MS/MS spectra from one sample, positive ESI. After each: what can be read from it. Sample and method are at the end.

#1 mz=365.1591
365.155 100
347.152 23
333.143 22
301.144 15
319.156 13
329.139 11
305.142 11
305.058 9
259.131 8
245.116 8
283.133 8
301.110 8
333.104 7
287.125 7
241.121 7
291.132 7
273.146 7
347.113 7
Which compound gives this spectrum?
Unassigned. It comes off at 4.5 min.

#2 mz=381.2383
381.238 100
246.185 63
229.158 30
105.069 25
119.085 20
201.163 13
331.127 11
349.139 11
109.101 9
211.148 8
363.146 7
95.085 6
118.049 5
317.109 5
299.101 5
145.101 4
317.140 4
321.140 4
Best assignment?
Ranked ion formulas (unconfirmed): C20H33N2O5+ 0.76. Top candidate: [M+H]+ of C20H32N2O5. Assuming C20H33N2O5+: fragments: 246.185 C16H24NO+, 229.158 C16H21O+, 201.163 C15H21+, 145.101 C11H13+, 119.085 C9H11+, 118.049 C4H8NO3+, 109.101 C8H13+, 105.069 C8H9+, 95.085 C7H11+. It comes off at 4.6 min.

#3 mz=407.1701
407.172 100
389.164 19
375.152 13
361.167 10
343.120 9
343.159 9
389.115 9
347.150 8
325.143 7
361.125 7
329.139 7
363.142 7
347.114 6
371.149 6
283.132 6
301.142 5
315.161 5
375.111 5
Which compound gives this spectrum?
No annotation. It comes off at 4.6 min.

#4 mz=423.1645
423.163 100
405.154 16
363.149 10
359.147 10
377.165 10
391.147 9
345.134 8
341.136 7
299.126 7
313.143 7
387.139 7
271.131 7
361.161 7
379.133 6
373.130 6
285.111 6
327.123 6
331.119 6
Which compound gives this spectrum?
Ion C21H27O9+, likely [M+H]+ of C21H26O9; structure open. It comes off at 4.6 min.

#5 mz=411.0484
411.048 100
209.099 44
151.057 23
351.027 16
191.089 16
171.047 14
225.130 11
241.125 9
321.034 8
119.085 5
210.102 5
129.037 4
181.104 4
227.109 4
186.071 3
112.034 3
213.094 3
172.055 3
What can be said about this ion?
Losses from the precursor: C2H4O2 to 351.027. Ranked ion formulas (unconfirmed): C16H20BrN4O2S+ 0.67. Top candidate: [M+H]+ of C16H19BrN4O2S. Assuming C16H20BrN4O2S+: main product ions: 351.027 C14H16BrN4S+, 321.034 C13H14BrN4O+, 227.109 C12H19O2S+, 213.094 C11H17O2S+, 209.099 C12H17OS+, 191.089 C12H15S+, 181.104 C11H17S+, 171.047 C8H11O2S+, 151.057 C9H11S+, 129.037 C6H9OS+, 119.085 C9H11+. It comes off at 4.6 min.

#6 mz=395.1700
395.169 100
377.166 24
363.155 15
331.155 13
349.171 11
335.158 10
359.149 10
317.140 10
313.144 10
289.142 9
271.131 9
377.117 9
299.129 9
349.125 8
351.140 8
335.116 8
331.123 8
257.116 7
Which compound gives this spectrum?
The ion is C20H27O8+. This scan alone may not settle the call. It comes off at 4.7 min.

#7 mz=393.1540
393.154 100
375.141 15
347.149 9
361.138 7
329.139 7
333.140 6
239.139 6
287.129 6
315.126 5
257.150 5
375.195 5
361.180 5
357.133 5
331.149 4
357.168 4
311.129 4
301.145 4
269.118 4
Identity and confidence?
Ion formula probably C20H25O8+. This scan alone may not settle the call. It comes off at 4.7 min.

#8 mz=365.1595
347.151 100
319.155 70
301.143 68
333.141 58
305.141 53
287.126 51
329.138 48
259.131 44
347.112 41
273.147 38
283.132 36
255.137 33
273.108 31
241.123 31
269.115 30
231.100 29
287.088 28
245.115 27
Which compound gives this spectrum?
Losses from the precursor: 2 H2O to 329.138, CH2O2 + H2O to 301.143. It comes off at 4.7 min.

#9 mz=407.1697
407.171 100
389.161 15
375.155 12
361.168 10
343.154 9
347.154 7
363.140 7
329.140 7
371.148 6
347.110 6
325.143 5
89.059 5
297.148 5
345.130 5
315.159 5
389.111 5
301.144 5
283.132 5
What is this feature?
Losses from the precursor: 2 H2O to 371.148. Fragments with one fitting formula: 89.059 C4H9O2+. It comes off at 4.7 min.

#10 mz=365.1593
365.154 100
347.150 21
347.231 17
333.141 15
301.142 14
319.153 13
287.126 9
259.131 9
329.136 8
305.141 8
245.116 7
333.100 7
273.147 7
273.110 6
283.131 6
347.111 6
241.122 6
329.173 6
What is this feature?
Ion C19H25O7+, likely [M+H]+ of C19H24O7; structure open. It comes off at 4.8 min.

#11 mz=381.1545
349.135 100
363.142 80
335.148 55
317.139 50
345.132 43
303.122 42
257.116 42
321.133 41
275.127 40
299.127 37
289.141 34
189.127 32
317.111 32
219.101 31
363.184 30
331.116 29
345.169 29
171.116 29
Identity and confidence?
Losses from the precursor: H2O to 363.142, 2 H2O to 345.132, CH2O2 to 335.148, C6H10O5 to 219.101. Fragments with one fitting formula: 171.116 C13H15+. It comes off at 4.9 min.

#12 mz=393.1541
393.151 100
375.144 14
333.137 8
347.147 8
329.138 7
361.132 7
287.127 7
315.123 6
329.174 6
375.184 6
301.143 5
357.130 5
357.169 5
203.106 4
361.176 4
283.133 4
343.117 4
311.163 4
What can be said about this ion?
Ion C20H25O8+, likely [M+H]+ of C20H24O8; structure open. It comes off at 4.9 min.

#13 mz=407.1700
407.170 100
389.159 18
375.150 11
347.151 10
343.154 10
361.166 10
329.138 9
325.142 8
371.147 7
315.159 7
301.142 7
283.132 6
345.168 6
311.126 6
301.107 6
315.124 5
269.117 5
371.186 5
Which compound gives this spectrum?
Ion C21H27O8+, likely [M+H]+ of C21H26O8; structure open. (p = 0.85). It comes off at 4.9 min.
Annotated peaks: 407.170 C21H27O8+ (precursor) | 389.159 C21H25O7+ (H2O lost) | 371.147 C21H23O6+ (2 H2O lost) | 345.168 C20H25O5+ (CH2O3 lost) | 343.154 C20H23O5+ (CH2O2 + H2O lost) | 329.138 C19H21O5+ (C2H6O3 lost) | 325.142 C20H21O4+ (CH6O4 lost) | 315.159 C19H23O4+ (C2H4O4 lost) | 311.126 C19H19O4+ (C2H8O4 lost) | 301.142 C18H21O4+ | 301.107 C17H17O5+ | 283.132 C18H19O3+ | 269.117 C17H17O3+

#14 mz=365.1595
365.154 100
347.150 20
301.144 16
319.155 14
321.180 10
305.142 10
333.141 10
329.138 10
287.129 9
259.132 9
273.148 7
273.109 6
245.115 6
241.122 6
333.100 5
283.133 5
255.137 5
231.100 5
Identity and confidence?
Losses from the precursor: 2 H2O to 329.138. It comes off at 5.0 min.

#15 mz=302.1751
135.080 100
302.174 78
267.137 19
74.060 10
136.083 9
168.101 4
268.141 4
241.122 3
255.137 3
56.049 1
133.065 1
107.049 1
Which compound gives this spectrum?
Tentatively 4-[2-[4-(3-amino-2-hydroxypropoxy)phenyl]propan-2-yl]phenol, CC(C)(c1ccc(O)cc1)c1ccc(OCC(O)CN)cc1 (C18H23NO3, [M+H]+). Class: Benzene and substituted derivatives. (p = 0.60). It comes off at 5.0 min.
Annotated peaks: 302.174 C18H24NO3+ (precursor) | 267.137 C18H19O2+ (H2O + NH3 lost) | 135.080 C9H11O+ | 74.060 C3H8NO+
Ranked candidates: 4-[2-[4-(3-amino-2-hydroxypropoxy)phenyl]propan-2-yl]phenol, CC(C)(c1ccc(O)cc1)c1ccc(OCC(O)CN)cc1 as [M+H]+ 0.60 | 4-[2-[4-(oxiran-2-ylmethoxy)phenyl]propan-2-yl]phenol, CC(C)(c1ccc(O)cc1)c1ccc(OCC2CO2)cc1 as [M+NH4]+ 0.03 | not listed 0.37

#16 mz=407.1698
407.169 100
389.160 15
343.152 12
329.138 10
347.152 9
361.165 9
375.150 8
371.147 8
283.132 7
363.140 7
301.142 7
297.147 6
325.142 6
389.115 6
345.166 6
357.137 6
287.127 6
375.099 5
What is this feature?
Ion C21H27O8+, likely [M+H]+ of C21H26O8; structure open. (p = 0.85). It comes off at 5.0 min.
Annotated peaks: 407.169 C21H27O8+ (precursor) | 371.147 C21H23O6+ (2 H2O lost) | 343.152 C20H23O5+ (CH2O2 + H2O lost) | 329.138 C19H21O5+ (C2H6O3 lost) | 325.142 C20H21O4+ (CH6O4 lost) | 301.142 C18H21O4+ | 297.147 C19H21O3+ | 287.127 C17H19O4+ | 283.132 C18H19O3+

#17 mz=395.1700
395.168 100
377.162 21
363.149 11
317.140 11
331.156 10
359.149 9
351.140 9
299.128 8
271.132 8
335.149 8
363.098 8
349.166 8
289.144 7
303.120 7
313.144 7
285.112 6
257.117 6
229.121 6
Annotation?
Ion C20H27O8+, likely [M+H]+ of C20H26O8; structure open. It comes off at 5.0 min.

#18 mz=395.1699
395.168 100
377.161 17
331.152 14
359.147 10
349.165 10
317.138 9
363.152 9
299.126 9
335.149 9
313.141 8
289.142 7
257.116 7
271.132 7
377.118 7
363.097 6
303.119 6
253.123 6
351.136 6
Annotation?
Ion C20H27O8+, likely [M+H]+ of C20H26O8; structure open. (p = 0.90). It comes off at 5.1 min.
Annotated peaks: 395.168 C20H27O8+ (precursor) | 359.147 C20H23O6+ (2 H2O lost) | 335.149 C18H23O6+ (C2H4O2 lost) | 331.152 C19H23O5+ (CH2O2 + H2O lost) | 317.138 C18H21O5+ (C2H6O3 lost) | 299.126 C18H19O4+ (C2H8O4 lost) | 289.142 C17H21O4+ | 271.132 C17H19O3+ | 257.116 C16H17O3+

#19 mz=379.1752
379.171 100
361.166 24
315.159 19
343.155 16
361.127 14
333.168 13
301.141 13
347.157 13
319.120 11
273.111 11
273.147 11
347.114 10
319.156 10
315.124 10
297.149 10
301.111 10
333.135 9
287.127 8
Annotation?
Losses from the precursor: CH2O2 to 333.168. It comes off at 5.1 min.

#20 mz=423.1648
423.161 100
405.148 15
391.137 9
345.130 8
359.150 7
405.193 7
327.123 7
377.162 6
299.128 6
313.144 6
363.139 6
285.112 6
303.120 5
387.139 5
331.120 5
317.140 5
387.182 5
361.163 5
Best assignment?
The ion is C21H27O9+. This scan alone may not settle the call. It comes off at 5.1 min.

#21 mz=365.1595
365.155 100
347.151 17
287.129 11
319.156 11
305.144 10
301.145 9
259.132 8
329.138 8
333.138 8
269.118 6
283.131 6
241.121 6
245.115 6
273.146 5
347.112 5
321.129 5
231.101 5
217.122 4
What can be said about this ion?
Losses from the precursor: 2 H2O to 329.138. It comes off at 5.1 min.

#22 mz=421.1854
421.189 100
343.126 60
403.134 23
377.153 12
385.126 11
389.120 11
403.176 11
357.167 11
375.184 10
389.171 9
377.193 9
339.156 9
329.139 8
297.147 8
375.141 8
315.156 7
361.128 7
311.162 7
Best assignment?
Losses from the precursor: CO2 to 377.193, CH2O2 + H2O to 357.167. It comes off at 5.1 min.

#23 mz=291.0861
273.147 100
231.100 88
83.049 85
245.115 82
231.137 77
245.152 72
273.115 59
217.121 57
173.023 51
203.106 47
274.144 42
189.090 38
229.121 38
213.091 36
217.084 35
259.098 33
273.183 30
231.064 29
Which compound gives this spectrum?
Ion formula probably C15H15O6+. This scan alone may not settle the call. It comes off at 5.1 min.

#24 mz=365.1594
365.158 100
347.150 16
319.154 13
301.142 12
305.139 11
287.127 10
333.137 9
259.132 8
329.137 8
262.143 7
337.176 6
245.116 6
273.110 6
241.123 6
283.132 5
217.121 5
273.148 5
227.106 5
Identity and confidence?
Ion C19H25O7+, likely [M+H]+ of C19H24O7; structure open. It comes off at 5.2 min.

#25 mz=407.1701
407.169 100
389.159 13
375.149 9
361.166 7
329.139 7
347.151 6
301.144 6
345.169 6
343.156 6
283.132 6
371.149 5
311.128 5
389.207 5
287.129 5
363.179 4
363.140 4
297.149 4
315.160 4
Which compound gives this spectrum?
The ion is C21H27O8+. This scan alone may not settle the call. It comes off at 5.2 min.

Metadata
Source given for the study: environmental samples
Instrument: LTQ Orbitrap Elite
Run details: method: LC-MS/MS positive mode, LTQ Orbitrap Elite; setting: pier ocean water; material: seawater or river water; extract: PPL solid-phase extraction; latitude and longitude as deposited: 32.87 N, 117.26 W
Dataset: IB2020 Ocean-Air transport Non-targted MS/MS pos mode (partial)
